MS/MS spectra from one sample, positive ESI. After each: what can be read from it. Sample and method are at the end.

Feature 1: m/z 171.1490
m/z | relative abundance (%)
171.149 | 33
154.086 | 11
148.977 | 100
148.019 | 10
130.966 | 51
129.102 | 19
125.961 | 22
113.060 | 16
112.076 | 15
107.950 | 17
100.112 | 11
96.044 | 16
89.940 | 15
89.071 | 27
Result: Fragments with one fitting formula: 100.112 C6H14N+, 89.071 C3H9N2O+. No confident formula. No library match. Retention 122 s.

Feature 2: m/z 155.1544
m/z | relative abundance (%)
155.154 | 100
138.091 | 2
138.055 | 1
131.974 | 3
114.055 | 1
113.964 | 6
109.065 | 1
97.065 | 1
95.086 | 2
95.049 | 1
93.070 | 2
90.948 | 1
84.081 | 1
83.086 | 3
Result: Fragments with one fitting formula: 95.086 C7H11+, 84.081 C5H10N+, 83.086 C6H11+. Often a marker: 84.081 (lysine or pipecolate immonium); isomers are possible. No confident formula. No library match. Retention 123 s.

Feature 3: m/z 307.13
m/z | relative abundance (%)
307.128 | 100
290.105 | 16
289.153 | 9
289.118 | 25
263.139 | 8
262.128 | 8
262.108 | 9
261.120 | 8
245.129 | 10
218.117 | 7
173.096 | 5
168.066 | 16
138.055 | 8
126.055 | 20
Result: No confident formula. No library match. Retention 123 s.

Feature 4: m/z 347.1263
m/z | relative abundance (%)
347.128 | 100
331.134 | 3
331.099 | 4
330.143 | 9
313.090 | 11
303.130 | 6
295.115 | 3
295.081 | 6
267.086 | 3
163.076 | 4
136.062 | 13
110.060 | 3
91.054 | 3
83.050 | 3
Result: Fragments with one fitting formula: 91.054 C7H7+. Often a marker: 91.054 (benzyl or tropylium); isomers are possible. No confident formula. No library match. Retention 124 s.

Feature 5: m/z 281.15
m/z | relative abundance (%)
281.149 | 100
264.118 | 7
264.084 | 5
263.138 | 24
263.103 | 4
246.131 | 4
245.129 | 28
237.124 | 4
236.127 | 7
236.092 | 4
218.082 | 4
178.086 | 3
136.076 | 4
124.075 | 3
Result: No confident formula. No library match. Retention 124 s.

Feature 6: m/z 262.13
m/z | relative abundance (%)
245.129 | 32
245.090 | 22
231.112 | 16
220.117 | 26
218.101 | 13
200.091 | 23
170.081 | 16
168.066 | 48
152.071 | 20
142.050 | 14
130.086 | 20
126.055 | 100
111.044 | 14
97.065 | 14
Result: Fragments with one fitting formula: 142.050 C6H8NO3+. No confident formula. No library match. Retention 124 s.

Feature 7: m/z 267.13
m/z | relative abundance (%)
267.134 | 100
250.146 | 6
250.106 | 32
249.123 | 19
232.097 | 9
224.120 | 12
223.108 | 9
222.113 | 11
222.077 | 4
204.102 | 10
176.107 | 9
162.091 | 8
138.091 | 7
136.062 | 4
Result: Reads as calcium adduct ion (CaC10H27O3S+). (p = 0.57). Retention 125 s.

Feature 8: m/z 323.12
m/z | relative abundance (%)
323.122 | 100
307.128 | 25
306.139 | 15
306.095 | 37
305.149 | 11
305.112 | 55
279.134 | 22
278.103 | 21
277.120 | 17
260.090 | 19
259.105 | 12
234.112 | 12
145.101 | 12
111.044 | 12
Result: Fragments with one fitting formula: 145.101 C11H13+. No confident formula. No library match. Retention 126 s.

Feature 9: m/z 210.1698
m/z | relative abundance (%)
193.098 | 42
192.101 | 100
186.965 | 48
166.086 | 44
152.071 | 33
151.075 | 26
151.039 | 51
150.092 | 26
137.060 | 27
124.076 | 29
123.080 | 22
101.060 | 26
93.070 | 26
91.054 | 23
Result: No confident formula. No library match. Retention 126 s.

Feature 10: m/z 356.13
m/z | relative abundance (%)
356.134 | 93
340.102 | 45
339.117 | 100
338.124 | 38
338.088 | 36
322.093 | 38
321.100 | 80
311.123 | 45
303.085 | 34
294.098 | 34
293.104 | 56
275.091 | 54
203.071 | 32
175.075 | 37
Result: Reads as metal adduct ion. (p = 0.63). Retention 126 s.

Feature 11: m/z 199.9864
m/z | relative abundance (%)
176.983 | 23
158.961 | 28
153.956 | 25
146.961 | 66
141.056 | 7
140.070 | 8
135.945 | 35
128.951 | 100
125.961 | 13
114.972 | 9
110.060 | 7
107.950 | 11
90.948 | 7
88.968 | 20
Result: Reads as inorganic or metal-containing ion. (p = 0.80). Retention 127 s.

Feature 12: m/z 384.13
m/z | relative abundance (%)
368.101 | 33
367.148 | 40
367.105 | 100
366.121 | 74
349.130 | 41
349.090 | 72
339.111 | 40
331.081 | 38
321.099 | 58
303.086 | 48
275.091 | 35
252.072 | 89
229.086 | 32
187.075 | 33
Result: No confident formula. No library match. Retention 127 s.

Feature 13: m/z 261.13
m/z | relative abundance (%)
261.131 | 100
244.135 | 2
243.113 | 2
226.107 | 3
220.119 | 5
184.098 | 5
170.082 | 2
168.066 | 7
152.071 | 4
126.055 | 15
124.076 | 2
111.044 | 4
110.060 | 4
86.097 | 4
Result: No confident formula. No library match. Retention 127 s.

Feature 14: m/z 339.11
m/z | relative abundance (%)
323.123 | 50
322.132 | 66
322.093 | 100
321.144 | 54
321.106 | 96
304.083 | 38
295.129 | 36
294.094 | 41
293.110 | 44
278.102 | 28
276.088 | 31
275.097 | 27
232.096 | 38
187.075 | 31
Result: No confident formula. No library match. Retention 128 s.

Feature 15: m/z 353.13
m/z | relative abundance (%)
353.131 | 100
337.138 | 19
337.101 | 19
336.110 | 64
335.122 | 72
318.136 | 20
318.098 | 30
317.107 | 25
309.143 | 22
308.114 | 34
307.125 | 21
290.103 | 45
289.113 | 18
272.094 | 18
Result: No confident formula. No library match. Retention 129 s.

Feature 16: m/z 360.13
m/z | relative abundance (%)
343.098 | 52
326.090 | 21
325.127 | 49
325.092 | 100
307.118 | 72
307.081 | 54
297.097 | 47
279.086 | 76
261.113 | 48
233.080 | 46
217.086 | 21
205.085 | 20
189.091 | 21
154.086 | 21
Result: No confident formula. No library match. Retention 129 s.

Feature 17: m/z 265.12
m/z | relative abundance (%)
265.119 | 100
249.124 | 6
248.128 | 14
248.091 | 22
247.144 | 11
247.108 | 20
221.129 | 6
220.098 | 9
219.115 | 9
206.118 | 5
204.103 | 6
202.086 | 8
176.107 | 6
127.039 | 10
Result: Reads as calcium adduct ion (CaC10H22N2O2Na+). (p = 0.61). Retention 130 s.

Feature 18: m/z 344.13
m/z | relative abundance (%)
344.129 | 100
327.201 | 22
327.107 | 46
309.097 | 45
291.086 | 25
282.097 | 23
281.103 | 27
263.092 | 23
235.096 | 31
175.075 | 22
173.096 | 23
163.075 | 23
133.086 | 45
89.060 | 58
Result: Fragments with one fitting formula: 89.060 C4H9O2+. Often a marker: 89.060 (polyethylene glycol unit); isomers are possible. No confident formula. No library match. Retention 131 s.

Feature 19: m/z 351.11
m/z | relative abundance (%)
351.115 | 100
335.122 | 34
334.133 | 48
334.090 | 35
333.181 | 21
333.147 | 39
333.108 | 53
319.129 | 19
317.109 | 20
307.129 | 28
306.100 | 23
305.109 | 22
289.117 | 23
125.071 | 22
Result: No confident formula. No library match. Retention 132 s.

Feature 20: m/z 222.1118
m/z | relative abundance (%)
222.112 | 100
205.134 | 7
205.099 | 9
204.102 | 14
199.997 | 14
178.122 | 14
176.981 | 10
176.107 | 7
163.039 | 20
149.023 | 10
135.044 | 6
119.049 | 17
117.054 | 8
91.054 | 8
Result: Fragments with one fitting formula: 117.054 C5H9O3+, 91.054 C7H7+. Often a marker: 91.054 (benzyl or tropylium); isomers are possible. No confident formula. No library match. Retention 133 s.

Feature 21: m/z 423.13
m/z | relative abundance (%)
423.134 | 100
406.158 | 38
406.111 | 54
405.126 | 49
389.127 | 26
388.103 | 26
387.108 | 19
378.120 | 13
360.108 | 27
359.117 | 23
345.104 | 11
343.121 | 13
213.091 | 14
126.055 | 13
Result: No confident formula. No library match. Retention 133 s.

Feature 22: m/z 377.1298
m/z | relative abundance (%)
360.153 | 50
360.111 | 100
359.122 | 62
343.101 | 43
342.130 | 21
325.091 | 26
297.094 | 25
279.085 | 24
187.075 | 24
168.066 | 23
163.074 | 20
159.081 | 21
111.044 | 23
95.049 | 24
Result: No confident formula. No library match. Retention 134 s.

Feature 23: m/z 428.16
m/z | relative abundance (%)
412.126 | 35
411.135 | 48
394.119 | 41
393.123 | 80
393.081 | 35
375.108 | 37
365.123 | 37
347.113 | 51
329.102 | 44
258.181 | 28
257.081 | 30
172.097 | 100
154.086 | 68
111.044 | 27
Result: No confident formula. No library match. Retention 135 s.

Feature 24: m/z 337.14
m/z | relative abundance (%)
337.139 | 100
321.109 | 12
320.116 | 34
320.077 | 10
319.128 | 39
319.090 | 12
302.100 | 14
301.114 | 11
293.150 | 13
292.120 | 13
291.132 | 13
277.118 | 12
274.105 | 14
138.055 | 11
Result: No confident formula. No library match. Retention 136 s.

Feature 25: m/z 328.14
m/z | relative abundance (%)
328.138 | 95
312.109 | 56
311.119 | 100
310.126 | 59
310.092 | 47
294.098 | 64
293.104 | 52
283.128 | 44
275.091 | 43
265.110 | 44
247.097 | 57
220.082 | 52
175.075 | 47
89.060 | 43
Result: Fragments with one fitting formula: 89.060 C4H9O2+. Often a marker: 89.060 (polyethylene glycol unit); isomers are possible. No confident formula. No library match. Retention 137 s.

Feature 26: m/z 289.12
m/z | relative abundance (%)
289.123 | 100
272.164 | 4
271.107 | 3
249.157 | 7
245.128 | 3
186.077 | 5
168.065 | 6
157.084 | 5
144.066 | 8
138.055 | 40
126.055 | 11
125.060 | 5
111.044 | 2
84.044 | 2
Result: Fragments with one fitting formula: 144.066 C6H10NO3+, 84.044 C4H6NO+. No confident formula. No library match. Retention 137 s.

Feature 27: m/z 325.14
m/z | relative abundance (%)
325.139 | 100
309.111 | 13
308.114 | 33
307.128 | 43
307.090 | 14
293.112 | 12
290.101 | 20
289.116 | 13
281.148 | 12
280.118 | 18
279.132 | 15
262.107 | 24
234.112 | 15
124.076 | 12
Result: No confident formula. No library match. Retention 137 s.

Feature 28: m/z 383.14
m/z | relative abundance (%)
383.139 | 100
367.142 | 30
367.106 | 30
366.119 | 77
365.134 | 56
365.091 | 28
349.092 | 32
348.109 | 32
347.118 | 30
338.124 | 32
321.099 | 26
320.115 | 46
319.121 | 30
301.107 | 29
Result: No confident formula. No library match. Retention 138 s.

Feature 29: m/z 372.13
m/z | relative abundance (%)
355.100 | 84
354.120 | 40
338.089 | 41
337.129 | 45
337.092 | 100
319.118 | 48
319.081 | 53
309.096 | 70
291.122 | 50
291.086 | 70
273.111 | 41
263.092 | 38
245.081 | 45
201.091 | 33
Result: No confident formula. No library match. Retention 138 s.

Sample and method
Source given for the study: environmental samples
MS platform: Q Exactive
Preparation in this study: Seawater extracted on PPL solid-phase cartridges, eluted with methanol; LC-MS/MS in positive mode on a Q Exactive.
Material: seawater dissolved organic matter
Method: positive mode
Extract: PPL solid-phase extraction
Dataset: Marine DOM Hawaii K-Bay Survey
Repository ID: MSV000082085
